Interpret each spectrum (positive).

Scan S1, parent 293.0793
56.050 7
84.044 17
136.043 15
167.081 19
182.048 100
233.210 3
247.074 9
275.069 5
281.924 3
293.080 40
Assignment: Tentatively CS(=O)(=O)CCC(NC(=O)C1CCC(=O)N1)C(=O)O or a related isomer (C10H16N2O6S, [M+H]+). Likely class: Carboxylic acids and derivatives. Retention time: 256 s.
Possible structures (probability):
- CS(=O)(=O)CCC(NC(=O)C1CCC(=O)N1)C(=O)O as [M+H]+, p=41%
- CS(=O)(=O)CCC(NC(=O)C(N)CCC(=O)O)C(=O)O as [M+H-H2O]+, p=15%
- not listed, p=44%
Peak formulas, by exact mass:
- 293.080: C10H17N2O6S+ precursor
- 275.069: C10H15N2O5S+ loss of H2O
- 247.074: C9H15N2O4S+ loss of CH2O2
- 182.048: C5H12NO4S+ loss of C5H5NO2
- 167.081: C8H11N2O2+ loss of C2H6O4S
- 136.043: C4H10NO2S+ loss of C6H7NO4
- 84.044: C4H6NO+
- 56.050: C3H6N+

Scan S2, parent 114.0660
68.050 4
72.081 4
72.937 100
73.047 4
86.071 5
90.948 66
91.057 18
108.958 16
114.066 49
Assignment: The ion is C4H8N3O+. A better scan would help confirm this. Much of the strong signal is not assigned to this ion. Retention time: 264 s.

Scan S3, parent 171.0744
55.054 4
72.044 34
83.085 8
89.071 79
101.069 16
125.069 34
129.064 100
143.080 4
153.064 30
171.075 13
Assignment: Losses from the precursor: H2O to 153.064, C2H2O to 129.064, CH2O2 to 125.069. Small ions: 89.071 C3H9N2O+, 72.044 C3H6NO+. Retention time: 272 s.

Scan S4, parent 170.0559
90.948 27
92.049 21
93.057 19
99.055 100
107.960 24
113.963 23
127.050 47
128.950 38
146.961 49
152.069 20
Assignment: Likely formula C6H7N3O3 ([M+H]+, ion C6H8N3O3+). Retention time: 250 s.

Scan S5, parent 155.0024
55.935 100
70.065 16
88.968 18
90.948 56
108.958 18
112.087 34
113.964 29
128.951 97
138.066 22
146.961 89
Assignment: Reads as inorganic or metal-containing ion. Retention time: 253 s.

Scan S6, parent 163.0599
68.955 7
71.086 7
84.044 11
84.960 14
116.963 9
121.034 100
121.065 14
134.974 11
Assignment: Small ions: 84.044 C4H6NO+. Retention time: 273 s.

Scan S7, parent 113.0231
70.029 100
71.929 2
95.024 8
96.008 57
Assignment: Tentative composition C5H5O3+. Retention time: 275 s.

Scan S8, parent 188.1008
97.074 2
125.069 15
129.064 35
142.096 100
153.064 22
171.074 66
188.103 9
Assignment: Losses from the precursor: NH3 to 171.074, H2O + NH3 to 153.064, CH2O2 to 142.096. Retention time: 275 s.

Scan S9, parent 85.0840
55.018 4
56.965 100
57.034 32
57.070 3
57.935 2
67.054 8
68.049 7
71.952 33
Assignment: The ion is C5H10N+. The selected precursor is its M+1 isotope peak. Retention time: 270 s.

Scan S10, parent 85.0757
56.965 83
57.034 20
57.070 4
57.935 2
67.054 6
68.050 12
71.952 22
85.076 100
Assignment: Tentative composition C4H9N2+. Retention time: 250 s.

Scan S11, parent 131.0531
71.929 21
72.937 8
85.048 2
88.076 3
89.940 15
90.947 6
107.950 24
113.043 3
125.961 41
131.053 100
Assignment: Reads as inorganic or metal-containing ion. Retention time: 268 s.

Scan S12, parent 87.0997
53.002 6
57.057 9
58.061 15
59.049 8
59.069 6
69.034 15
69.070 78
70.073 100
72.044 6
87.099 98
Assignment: The ion is C5H12N+. The selected precursor is its M+1 isotope peak. Retention time: 269 s.

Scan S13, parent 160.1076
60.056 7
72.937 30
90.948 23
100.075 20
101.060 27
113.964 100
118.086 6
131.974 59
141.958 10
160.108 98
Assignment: Likely formula C6H13N3O2 ([M+H]+, ion C6H14N3O2+). Much of the strong signal is not assigned to this ion. Retention time: 271 s.

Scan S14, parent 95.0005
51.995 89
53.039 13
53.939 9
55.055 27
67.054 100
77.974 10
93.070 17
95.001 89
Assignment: The ion is CH4ClN2O+. Retention time: 250 s.

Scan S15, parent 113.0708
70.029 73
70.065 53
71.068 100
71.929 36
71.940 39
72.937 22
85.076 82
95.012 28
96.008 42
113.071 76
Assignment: Likely formula C5H8N2O ([M+H]+, ion C5H9N2O+). Retention time: 251 s.

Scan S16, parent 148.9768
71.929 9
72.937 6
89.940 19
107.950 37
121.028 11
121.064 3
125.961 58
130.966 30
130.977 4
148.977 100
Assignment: Reads as inorganic or metal-containing ion. Retention time: 252 s.

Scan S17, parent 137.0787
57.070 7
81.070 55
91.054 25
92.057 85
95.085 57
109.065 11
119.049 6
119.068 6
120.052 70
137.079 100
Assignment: The ion is C8H10NO+. The selected precursor is its M+1 isotope peak. Retention time: 271 s.

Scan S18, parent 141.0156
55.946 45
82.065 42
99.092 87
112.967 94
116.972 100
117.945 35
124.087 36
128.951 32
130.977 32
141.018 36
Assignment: The ion is C4H6NaO4+. This ion alone may not settle the call. Much of the strong signal is not assigned to this ion. Retention time: 249 s.

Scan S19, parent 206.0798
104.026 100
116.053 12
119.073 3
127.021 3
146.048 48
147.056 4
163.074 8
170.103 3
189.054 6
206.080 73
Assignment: Tentative composition C6H13ClN5O+. Retention time: 267 s.
Peak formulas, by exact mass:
- 206.080: C6H13ClN5O+ precursor
- 189.054: C6H10ClN4O+ loss of NH3
- 163.074: C5H12ClN4+ loss of HNCO
- 146.048: C5H9ClN3+ loss of CH4N2O
- 104.026: C4H7ClN+ loss of C2H6N4O

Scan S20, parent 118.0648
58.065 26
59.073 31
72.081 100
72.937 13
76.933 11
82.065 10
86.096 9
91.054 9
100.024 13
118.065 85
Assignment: The ion is C8H8N+. A better scan would help confirm this. Retention time: 273 s.

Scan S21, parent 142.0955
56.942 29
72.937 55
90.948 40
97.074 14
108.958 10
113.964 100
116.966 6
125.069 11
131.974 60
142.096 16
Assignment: Reads as inorganic or metal-containing ion. Retention time: 270 s.

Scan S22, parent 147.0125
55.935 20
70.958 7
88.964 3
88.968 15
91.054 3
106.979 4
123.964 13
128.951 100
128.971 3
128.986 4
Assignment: Reads as inorganic or metal-containing ion. Retention time: 247 s.

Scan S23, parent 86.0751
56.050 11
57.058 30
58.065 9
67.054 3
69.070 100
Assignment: Unknown. Retention time: 273 s.

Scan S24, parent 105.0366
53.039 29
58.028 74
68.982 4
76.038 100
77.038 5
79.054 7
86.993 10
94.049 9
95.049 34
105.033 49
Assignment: No annotation. Retention time: 248 s.

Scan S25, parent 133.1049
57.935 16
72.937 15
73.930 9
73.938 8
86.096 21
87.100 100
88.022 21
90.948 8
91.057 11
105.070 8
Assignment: The ion is C6H14NO2+. The selected precursor is its M+1 isotope peak. Retention time: 263 s.

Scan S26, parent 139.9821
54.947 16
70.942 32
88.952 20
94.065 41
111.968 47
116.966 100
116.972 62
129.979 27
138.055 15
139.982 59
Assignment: Reads as inorganic or metal-containing ion. Retention time: 251 s.

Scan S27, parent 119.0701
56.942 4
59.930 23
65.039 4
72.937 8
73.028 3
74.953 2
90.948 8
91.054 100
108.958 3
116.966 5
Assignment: Tentative composition C5H11O3+. This ion alone may not settle the call. Much of the strong signal is not assigned to this ion. Retention time: 267 s.

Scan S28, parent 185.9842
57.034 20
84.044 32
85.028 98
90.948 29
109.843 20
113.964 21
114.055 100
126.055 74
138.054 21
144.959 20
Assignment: No annotation. Retention time: 268 s.

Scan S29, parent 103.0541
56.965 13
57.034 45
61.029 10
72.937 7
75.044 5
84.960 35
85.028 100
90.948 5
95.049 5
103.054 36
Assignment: The ion is C8H7+. A better scan would help confirm this. Much of the strong signal is not assigned to this ion. Retention time: 273 s.

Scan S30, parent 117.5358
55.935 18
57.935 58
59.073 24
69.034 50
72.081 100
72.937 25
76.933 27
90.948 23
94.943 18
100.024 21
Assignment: Unassigned. Retention time: 266 s.

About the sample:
Organism or sample type: Homo sapiens
Run details: method: LC-MS/MS positive, data-dependent MS2 setting IE2; material: serum (reference material SRM 909c)
Study: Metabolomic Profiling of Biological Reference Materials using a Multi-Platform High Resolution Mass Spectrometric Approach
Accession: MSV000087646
